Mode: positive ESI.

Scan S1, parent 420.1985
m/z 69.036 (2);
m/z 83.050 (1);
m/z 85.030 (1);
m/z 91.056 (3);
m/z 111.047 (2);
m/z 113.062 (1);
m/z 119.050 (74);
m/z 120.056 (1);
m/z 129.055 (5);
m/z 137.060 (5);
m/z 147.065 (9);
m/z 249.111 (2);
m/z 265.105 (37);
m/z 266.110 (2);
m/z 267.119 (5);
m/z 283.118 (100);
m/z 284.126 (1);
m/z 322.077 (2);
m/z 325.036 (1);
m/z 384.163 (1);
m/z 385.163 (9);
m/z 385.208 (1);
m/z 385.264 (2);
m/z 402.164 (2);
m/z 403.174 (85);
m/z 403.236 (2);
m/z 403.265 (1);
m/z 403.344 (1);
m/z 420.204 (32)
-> Mass differences fit NH3 to 403.174. By mass alone: 129.055 C6H9O3+. Tentative formulas, best first: C20H31NNaO7+ (score 0.31, explains 83%). It comes off at 0.6 min.

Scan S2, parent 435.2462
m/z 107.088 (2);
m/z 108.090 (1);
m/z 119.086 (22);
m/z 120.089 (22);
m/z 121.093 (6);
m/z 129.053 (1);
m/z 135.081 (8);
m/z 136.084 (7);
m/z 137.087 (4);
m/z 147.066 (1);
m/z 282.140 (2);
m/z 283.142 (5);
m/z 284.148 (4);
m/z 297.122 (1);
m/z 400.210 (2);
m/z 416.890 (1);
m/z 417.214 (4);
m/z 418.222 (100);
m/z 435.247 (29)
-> Mass differences fit NH3 to 418.222. By mass alone: 135.081 C9H11O+, 119.086 C9H11+. Tentative formulas, best first: C23H35N2O6+ (score 0.44, explains 77%); C21H36N2NaO6+ (score 0.16, explains 82%). It comes off at 0.6 min.

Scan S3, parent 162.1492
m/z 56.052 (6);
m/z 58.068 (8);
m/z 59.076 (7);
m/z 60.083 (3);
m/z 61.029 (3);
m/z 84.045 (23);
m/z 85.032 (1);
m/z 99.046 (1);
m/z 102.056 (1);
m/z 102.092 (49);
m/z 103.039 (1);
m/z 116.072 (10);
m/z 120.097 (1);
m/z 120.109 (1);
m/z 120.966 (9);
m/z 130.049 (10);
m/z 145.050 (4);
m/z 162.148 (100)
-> Composition C8H20NO2+; not identified further. It comes off at 0.4 min.

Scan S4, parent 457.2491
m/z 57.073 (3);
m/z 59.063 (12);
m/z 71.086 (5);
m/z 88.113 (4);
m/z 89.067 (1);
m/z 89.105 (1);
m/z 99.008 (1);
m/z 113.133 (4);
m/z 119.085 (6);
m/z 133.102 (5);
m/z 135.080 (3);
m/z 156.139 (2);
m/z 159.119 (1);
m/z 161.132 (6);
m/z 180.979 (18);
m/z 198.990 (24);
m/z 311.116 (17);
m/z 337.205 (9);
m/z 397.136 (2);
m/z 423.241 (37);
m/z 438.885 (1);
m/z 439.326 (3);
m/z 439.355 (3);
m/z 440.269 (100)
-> By mass alone: 133.102 C10H13+, 119.085 C9H11+. It comes off at 1.0 min.

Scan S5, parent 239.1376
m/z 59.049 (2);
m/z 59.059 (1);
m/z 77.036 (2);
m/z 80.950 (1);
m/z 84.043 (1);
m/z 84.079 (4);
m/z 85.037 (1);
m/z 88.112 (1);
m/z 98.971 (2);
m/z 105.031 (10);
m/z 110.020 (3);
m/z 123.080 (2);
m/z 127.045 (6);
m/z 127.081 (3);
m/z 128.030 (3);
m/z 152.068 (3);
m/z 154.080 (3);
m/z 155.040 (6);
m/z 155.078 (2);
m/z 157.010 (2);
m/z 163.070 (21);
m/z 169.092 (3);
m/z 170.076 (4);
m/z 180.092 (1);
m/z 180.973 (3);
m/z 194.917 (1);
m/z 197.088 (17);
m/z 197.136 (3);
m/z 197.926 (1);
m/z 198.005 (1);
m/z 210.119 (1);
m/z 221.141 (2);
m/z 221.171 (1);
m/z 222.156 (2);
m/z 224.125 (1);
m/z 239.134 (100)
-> By mass alone: 88.112 C5H14N+, 59.049 C3H7O+. It comes off at 0.1 min.

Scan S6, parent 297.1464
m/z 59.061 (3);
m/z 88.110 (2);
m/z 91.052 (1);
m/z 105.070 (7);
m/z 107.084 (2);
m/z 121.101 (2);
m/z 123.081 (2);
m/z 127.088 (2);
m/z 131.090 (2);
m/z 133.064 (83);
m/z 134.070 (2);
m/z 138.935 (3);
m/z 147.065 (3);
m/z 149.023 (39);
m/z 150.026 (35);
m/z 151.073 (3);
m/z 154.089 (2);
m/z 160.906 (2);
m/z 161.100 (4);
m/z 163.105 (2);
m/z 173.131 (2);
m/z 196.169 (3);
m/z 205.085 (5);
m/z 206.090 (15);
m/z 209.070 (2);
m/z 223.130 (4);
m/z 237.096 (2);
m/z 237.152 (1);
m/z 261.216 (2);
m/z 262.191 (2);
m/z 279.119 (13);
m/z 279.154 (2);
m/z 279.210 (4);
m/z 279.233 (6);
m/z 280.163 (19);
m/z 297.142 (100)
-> By mass alone: 105.070 C8H9+. Tentative formulas, best first: C11H25N2O5S+ (score 0.12, explains 62%). It comes off at 0.5 min.

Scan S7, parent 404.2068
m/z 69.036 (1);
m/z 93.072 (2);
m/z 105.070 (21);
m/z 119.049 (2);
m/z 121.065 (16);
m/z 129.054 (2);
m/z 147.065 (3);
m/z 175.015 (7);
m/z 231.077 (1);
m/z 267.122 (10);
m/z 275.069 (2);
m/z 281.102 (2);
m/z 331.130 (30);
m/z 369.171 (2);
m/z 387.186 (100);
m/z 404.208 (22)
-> Ion formula probably C22H30NO6+. It comes off at 0.6 min.

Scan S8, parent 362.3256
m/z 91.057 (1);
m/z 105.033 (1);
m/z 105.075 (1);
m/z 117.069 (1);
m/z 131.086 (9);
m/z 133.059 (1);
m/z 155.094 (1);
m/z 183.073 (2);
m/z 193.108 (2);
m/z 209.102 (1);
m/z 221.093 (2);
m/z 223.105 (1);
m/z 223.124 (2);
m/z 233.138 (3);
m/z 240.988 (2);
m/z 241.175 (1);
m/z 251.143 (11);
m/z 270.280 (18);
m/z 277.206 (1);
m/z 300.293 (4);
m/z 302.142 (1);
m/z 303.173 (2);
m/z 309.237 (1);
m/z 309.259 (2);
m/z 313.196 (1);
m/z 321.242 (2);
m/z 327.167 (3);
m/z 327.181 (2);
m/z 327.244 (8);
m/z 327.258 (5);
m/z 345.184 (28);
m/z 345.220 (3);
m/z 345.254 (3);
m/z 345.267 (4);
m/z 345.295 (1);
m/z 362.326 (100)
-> Ion formula probably C20H44NO4+. A better scan would help confirm this. It comes off at 1.1 min.

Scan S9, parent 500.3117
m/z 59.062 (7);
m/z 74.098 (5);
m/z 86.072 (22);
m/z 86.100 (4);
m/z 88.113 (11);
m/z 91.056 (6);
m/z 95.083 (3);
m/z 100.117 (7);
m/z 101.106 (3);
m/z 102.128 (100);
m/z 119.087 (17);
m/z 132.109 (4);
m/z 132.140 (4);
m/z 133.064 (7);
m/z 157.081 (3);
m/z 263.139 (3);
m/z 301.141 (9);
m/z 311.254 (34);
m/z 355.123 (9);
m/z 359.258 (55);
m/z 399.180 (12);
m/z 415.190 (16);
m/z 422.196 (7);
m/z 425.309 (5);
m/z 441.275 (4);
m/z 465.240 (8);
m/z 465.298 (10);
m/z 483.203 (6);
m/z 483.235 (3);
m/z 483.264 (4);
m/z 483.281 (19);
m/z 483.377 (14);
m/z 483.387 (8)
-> By mass alone: 102.128 C6H16N+, 88.113 C5H14N+. It comes off at 1.0 min.

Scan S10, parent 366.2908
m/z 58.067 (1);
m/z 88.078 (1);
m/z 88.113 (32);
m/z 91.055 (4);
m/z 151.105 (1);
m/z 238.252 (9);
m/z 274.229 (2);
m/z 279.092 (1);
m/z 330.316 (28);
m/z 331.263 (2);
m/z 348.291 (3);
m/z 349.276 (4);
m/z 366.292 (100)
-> Mass differences fit HCl to 330.316. By mass alone: 91.055 C7H7+, 88.113 C5H14N+. It comes off at 0.9 min.

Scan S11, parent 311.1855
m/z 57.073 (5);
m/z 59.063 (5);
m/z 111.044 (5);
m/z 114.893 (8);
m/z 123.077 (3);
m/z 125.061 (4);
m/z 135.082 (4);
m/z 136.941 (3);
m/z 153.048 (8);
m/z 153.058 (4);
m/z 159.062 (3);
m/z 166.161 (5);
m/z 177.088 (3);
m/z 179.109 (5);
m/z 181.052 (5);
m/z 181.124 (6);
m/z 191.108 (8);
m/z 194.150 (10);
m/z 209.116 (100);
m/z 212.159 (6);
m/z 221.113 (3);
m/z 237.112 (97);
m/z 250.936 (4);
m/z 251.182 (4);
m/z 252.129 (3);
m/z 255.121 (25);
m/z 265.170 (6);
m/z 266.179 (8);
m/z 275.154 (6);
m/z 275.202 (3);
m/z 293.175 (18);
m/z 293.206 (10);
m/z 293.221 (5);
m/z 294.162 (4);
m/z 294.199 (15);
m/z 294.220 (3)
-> Mass differences fit H2O to 293.175. Tentative formulas, best first: C17H27O5+ (score 0.93, explains 44%). If right, neutral C17H26O5, [M+H]+. If C17H27O5+: fragment formulas: 293.175 C17H25O4+, 255.121 C13H19O5+, 237.112 C13H17O4+, 209.116 C12H17O3+, 191.108 C12H15O2+, 135.082 C9H11O+, 111.044 C6H7O2+. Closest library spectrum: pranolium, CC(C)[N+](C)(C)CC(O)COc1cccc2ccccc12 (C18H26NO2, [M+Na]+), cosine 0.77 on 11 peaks; too weak to name it. It comes off at 0.5 min.

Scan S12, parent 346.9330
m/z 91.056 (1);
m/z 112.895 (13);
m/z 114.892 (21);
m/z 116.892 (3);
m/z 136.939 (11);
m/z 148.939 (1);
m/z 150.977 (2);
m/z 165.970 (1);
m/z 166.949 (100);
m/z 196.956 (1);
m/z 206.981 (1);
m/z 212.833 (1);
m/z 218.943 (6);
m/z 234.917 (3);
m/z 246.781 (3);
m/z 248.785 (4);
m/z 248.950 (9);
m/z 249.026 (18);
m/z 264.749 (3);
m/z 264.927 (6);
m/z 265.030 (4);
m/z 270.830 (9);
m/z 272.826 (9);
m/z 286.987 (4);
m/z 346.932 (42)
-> Likely inorganic or metal-containing ion. It comes off at 0.4 min.

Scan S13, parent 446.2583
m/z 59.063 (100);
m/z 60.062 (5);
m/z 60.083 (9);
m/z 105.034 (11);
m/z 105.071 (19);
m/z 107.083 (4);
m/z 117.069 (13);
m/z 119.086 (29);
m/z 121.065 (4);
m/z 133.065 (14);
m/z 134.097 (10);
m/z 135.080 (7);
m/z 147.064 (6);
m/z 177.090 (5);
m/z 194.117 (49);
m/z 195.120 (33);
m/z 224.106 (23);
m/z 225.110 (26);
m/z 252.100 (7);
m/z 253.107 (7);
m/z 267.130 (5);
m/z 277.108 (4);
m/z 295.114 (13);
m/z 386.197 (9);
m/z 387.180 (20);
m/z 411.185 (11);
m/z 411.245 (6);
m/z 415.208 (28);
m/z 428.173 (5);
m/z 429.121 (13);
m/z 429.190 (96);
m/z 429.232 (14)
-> Mass differences fit NH3 to 429.232. By mass alone: 134.097 C9H12N+, 119.086 C9H11+, 105.071 C8H9+. It comes off at 0.6 min.

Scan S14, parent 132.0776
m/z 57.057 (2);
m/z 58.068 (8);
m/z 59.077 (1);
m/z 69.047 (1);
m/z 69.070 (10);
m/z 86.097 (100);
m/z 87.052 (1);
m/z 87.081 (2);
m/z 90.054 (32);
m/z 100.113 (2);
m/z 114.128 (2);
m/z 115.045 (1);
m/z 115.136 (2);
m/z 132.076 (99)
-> Composition C4H10N3O2+; not identified further. A better scan would help confirm this. It comes off at 0.4 min.

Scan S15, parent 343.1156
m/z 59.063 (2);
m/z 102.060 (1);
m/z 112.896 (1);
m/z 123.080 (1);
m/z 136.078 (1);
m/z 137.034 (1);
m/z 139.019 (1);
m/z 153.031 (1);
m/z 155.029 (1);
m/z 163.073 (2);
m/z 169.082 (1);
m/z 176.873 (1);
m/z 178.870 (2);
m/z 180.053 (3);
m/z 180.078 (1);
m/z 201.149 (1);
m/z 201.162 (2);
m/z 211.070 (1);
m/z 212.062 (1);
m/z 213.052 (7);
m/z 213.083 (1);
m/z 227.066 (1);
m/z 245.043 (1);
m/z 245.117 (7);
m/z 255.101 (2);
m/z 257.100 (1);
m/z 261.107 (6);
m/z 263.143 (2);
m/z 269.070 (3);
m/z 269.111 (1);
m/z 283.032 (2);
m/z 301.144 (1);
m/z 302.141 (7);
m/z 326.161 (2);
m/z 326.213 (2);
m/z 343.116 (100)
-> Ion formula probably C17H20NaO6+. A better scan would help confirm this. It comes off at 0.5 min.

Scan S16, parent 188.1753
m/z 55.059 (1);
m/z 58.067 (2);
m/z 72.047 (5);
m/z 72.083 (39);
m/z 72.104 (1);
m/z 83.084 (1);
m/z 84.084 (1);
m/z 93.079 (1);
m/z 100.076 (37) = C5H10NO+ loss of C4H12N2;
m/z 111.080 (3);
m/z 112.112 (1);
m/z 114.090 (2);
m/z 117.103 (7) = C5H13N2O+ loss of C4H9N;
m/z 125.096 (4);
m/z 128.069 (3);
m/z 128.107 (2) = C7H14NO+ loss of C2H8N2;
m/z 129.088 (1);
m/z 131.115 (1);
m/z 135.078 (1);
m/z 143.072 (1);
m/z 146.056 (1);
m/z 153.089 (6);
m/z 153.125 (1);
m/z 156.098 (2);
m/z 170.118 (1);
m/z 170.163 (1);
m/z 171.101 (6);
m/z 171.149 (35) = C9H19N2O+ loss of NH3;
m/z 188.175 (100) = C9H22N3O+ precursor
-> Composition C9H22N3O+; not identified further. A better scan would help confirm this. It comes off at 0.5 min.

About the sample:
Source: Homo sapiens
Strain: HuH-7 Lok
Time: 24 h
Genotype: GCKR wild-type overexpression
Method: positive mode QTOF lipidomics
Treatment: oleic acid 200 uM
Medium: delipidated serum DMEM
Material: cultured hepatoma cells
Project: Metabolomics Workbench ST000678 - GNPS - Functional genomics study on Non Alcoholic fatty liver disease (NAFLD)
Tags: Metabolomics Workbench, ST000678, MS analysis
Repository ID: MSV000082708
